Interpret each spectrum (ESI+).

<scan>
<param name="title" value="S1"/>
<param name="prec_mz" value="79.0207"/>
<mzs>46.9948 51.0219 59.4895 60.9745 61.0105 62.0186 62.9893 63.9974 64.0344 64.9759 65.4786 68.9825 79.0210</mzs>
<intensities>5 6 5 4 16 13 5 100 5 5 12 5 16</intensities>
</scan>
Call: [M+H]+ of C2H6OS, probably Dimethyl sulfoxide, C[S+](C)[O-]. Estimated probability 0.77. RT = 1008 s.
Chance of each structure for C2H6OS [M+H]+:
  Dimethyl sulfoxide, C[S+](C)[O-] 0.77
  something else 0.23
Assigned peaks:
  46.9948 CH3S+ (CH4O lost)
  61.0105 C2H5S+ (H2O lost)
  62.9893 CH3OS+ (CH4 lost)
  79.0210 C2H7OS+ precursor

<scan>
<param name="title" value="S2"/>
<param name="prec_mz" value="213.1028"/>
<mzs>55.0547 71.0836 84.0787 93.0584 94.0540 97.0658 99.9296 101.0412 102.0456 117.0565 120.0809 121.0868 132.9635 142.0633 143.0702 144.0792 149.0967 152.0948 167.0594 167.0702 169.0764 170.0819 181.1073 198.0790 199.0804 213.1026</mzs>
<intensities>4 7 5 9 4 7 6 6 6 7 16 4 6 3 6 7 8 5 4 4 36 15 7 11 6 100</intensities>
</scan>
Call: [M+H]+ of C13H12N2O; a weak lead is Harmine, COc1ccc2c(c1)[nH]c1c(C)nccc12 or something close to it. RT = 1009 s

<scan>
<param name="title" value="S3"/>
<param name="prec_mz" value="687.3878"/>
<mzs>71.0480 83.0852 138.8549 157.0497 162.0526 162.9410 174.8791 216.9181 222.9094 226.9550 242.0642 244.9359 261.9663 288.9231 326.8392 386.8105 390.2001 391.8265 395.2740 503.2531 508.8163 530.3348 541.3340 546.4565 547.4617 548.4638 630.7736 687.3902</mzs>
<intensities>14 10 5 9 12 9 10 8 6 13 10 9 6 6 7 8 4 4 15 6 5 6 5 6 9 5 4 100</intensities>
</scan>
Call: Best ion formula, uncertain: C40H56NaO8+. This scan alone may not settle the call. RT = 1010 s

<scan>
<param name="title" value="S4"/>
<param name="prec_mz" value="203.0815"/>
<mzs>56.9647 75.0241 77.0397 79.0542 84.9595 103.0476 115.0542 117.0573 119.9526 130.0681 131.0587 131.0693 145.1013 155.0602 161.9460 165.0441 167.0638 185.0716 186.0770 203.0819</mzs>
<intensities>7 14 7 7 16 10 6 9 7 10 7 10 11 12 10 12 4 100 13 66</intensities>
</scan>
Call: [M+H]+ of C11H10N2O2, probably Vasicinone, O=c1c2ccccc2nc2n1CCC2O. Estimated probability 0.84. RT = 1012 s.
Chance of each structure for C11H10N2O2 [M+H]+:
  Vasicinone, O=c1c2ccccc2nc2n1CCC2O 0.84
  something else 0.16
Assigned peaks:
  79.0542 C6H7+
  115.0542 C9H7+ (C2H4N2O2 lost)
  155.0602 C10H7N2+ (CH4O2 lost)
  185.0716 C11H9N2O+ (H2O lost)
  203.0819 C11H11N2O2+ precursor

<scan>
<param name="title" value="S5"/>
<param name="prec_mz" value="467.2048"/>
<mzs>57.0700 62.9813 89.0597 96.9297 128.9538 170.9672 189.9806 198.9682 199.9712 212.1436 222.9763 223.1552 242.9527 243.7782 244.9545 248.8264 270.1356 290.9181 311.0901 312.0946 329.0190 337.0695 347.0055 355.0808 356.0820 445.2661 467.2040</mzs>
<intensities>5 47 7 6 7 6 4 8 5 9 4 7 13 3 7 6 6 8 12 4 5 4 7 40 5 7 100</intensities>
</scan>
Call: Best ion formula, uncertain: C25H32NaO7+. This scan alone may not settle the call. RT = 1015 s

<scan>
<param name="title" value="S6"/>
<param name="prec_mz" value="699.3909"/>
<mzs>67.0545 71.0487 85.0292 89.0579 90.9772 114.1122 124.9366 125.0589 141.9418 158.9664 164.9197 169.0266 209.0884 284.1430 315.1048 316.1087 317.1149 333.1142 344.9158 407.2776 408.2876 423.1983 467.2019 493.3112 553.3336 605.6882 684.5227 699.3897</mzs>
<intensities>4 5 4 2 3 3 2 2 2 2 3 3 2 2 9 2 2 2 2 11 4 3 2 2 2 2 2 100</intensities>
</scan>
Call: Best ion formula, uncertain: C34H60NaO13+. Another ion of the same compound would help confirm this. Estimated probability 0.71. RT = 1016 s.
Assigned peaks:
  67.0545 C5H7+
  71.0487 C4H7O+
  85.0292 C4H5O2+
  125.0589 C7H9O2+
  315.1048 C12H20NaO8+
  408.2876 C24H40O5+•
  423.1983 C20H32NaO8+
  553.3336 C28H50NaO9+
  699.3897 C34H60NaO13+ precursor

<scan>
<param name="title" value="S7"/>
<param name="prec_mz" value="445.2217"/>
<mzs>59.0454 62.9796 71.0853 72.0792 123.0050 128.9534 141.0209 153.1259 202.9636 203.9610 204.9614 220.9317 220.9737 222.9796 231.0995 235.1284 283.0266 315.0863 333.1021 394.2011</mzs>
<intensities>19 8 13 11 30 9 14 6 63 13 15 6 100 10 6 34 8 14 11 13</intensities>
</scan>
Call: [M+Na]+ of C20H38O7S; a weak lead is Docusate, CCCCC(CC)COC(=O)CC(C(=O)OCC(CC)CCCC)S(=O)(=O)O or something close to it. Likely class: Fatty Acyls. Estimated probability 0.63. RT = 1016 s.
Chance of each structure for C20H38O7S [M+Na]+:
  Docusate, CCCCC(CC)COC(=O)CC(C(=O)OCC(CC)CCCC)S(=O)(=O)O 0.43
  something else 0.57
Assigned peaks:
  71.0853 C5H11+
  123.0050 C4H4NaO3+
  141.0209 C3H9O4S+
  153.1259 C8H18NaO+
  220.9737 C4H6NaO7S+
  315.0863 C12H20NaO6S+

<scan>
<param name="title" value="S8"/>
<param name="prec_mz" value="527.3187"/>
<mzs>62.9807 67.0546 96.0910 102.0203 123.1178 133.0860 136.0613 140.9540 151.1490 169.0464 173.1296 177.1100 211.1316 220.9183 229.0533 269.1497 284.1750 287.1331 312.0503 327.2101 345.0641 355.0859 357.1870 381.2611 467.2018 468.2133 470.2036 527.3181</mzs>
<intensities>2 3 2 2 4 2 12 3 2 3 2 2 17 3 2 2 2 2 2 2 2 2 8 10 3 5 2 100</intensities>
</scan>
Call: [M+Na]+ of C26H48O9; a weak lead is Rha-C10-C10, CCCCCCCC(CC(=O)O)OC(=O)CC(CCCCCCC)OC1OC(C)C(O)C(O)C1O or something close to it. RT = 1019 s

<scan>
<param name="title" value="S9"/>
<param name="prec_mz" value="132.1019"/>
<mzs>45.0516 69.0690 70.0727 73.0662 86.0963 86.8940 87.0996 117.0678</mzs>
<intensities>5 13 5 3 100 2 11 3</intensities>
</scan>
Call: Likely Isoleucine, CCC(C)C(N)C(=O)O or a close isomer (C6H13NO2, [M+H]+). This scan alone may not settle the call. Estimated probability 0.78. RT = 1020 s.
Chance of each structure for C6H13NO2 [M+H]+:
  Isoleucine, CCC(C)C(N)C(=O)O 0.78
  something else 0.22
Assigned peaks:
  69.0690 C5H9+ (CH5NO2 lost)
  86.0963 C5H12N+ (CH2O2 lost)

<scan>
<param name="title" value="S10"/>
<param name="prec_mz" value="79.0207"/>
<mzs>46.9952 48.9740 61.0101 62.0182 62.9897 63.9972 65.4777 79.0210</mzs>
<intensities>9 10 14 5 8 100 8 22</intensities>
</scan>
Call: [M+H]+ of C2H6OS, probably Dimethyl sulfoxide, C[S+](C)[O-]. Estimated probability 0.78. RT = 1021 s.
Chance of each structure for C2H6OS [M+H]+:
  Dimethyl sulfoxide, C[S+](C)[O-] 0.78
  something else 0.22
Assigned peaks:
  46.9952 CH3S+ (CH4O lost)
  48.9740 HOS+ (C2H6 lost)
  61.0101 C2H5S+ (H2O lost)
  62.9897 CH3OS+ (CH4 lost)
  79.0210 C2H7OS+ precursor

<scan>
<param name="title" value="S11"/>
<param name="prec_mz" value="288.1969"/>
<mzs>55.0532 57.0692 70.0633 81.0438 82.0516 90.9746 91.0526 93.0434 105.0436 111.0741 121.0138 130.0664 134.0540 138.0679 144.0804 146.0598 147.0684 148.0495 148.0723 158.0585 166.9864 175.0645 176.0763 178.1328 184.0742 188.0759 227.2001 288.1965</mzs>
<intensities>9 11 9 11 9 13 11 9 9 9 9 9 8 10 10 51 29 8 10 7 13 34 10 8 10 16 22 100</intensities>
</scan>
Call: Best ion formula, uncertain: C18H26NO2+. RT = 1025 s

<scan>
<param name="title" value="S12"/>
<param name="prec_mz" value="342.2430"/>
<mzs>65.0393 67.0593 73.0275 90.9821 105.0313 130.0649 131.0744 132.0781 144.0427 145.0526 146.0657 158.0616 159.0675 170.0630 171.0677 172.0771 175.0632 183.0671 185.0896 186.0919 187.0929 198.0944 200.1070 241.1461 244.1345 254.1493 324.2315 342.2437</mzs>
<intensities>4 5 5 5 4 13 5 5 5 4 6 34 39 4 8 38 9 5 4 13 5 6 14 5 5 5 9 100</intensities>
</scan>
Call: Ion formula C22H32NO2+; adduct and structure open. This scan alone may not settle the call. RT = 1027 s

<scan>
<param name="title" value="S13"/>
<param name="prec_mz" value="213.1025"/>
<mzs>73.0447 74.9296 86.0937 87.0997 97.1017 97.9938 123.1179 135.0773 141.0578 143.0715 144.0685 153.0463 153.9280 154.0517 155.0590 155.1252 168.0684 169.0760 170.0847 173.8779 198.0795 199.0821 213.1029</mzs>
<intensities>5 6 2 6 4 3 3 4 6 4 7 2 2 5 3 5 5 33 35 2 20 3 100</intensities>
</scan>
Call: [M+H]+ of C13H12N2O, probably Harmine, COc1ccc2c(c1)[nH]c1c(C)nccc12. Estimated probability 0.82. RT = 1035 s.
Chance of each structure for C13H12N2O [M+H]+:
  Harmine, COc1ccc2c(c1)[nH]c1c(C)nccc12 0.82
  something else 0.18
Assigned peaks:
  141.0578 C10H7N+•
  144.0685 C9H8N2+•
  168.0684 C11H8N2+•
  169.0760 C11H9N2+ (C2H4O lost)
  170.0847 C11H10N2+•
  198.0795 C12H10N2O+•
  213.1029 C13H13N2O+ precursor

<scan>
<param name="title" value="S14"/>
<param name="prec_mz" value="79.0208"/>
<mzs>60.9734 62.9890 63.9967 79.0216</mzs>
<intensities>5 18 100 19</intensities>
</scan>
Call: Ion formula C2H7OS+; adduct and structure open. This scan alone may not settle the call. RT = 1036 s

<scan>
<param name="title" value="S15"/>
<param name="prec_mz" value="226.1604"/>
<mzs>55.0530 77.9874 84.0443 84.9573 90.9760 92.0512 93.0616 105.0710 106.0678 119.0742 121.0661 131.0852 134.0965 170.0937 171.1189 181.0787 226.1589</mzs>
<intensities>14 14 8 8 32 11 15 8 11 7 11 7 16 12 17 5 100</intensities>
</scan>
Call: Ion formula C16H20N+; adduct and structure open. This scan alone may not settle the call. RT = 1037 s

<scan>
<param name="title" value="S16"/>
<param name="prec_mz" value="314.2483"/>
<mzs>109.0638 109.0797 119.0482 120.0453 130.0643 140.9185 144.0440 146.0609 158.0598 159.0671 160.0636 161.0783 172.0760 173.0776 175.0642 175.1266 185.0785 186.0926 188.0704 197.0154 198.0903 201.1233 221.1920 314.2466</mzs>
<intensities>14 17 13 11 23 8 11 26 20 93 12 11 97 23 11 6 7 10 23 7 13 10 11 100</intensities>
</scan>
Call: C21H32NO+; most likely C21H31NO as [M+H]+. No structure assigned. Likely class: Quinolines and derivatives. This scan alone may not settle the call. Estimated probability 0.86. RT = 1039 s.
Chance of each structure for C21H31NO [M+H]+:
  2-Dodecyl-1H-quinolin-4-one, CCCCCCCCCCCCc1cc(=O)c2ccccc2[nH]1 0.26
  6-dodecylquinolin-8-ol, CCCCCCCCCCCCc1cc(O)c2ncccc2c1 0.03
  something else 0.71
Assigned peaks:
  120.0453 C7H6NO+
  130.0643 C9H8N+
  144.0440 C9H6NO+
  146.0609 C9H8NO+
  158.0598 C10H8NO+
  159.0671 C10H9NO+•
  172.0760 C11H10NO+
  314.2466 C21H32NO+ precursor

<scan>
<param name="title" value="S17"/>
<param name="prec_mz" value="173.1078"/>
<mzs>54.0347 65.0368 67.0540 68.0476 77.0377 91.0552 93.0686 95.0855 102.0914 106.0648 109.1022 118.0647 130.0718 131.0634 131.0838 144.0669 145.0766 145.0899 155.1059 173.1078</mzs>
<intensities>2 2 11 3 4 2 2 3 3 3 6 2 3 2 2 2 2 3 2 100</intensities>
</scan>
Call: Ion formula C11H13N2+; adduct and structure open. This scan alone may not settle the call. RT = 1040 s

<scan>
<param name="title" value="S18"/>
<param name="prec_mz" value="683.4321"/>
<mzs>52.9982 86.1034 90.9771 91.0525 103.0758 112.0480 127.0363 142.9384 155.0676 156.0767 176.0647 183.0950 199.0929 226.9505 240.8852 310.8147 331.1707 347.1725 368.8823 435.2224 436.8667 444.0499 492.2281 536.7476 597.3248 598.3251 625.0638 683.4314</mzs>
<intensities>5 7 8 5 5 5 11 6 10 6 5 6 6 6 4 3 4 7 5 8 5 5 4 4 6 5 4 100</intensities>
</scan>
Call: Small ions: 156.0767 C6H10N3O2+, 103.0758 C5H11O2+. RT = 1041 s

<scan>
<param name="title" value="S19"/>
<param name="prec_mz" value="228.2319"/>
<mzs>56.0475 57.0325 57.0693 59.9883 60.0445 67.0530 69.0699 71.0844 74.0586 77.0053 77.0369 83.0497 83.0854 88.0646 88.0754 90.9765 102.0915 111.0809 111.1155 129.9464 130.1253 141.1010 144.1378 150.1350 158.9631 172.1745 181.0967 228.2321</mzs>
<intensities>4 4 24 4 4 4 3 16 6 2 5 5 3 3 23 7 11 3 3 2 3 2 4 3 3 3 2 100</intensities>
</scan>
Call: [M+H]+ of C14H29NO; a weak lead is Tetradecanamide, CCCCCCCCCCCCCC(N)=O or something close to it. Estimated probability 0.57. RT = 1044 s.
Chance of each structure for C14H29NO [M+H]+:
  Tetradecanamide, CCCCCCCCCCCCCC(N)=O 0.57
  NN-Dimethyllauramide, CCCCCCCCCCCC(=O)N(C)C 0.06
  something else 0.37
Assigned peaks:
  57.0693 C4H9+
  60.0445 C2H6NO+
  69.0699 C5H9+
  83.0497 C5H7O+
  83.0854 C6H11+
  88.0754 C4H10NO+
  102.0915 C5H12NO+
  111.0809 C7H11O+
  144.1378 C8H18NO+ (C6H12 lost)
  228.2321 C14H30NO+ precursor

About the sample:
Sample origin: Pseudomonas aeruginosa
Mass spectrometer: timsTOF Pro
Preparation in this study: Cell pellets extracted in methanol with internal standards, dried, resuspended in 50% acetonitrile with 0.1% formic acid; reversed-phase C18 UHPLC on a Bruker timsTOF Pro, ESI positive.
This injection: strain: isolate ESP058; medium: LB medium; time: grown to OD600 about 2; extract: methanol; material: bacterial cell pellet; method: reversed-phase C18 LC-MS, ESI positive, timsTOF Pro
Study: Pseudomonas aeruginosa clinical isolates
Tags: Pseudomonas aeruginosa
Accession: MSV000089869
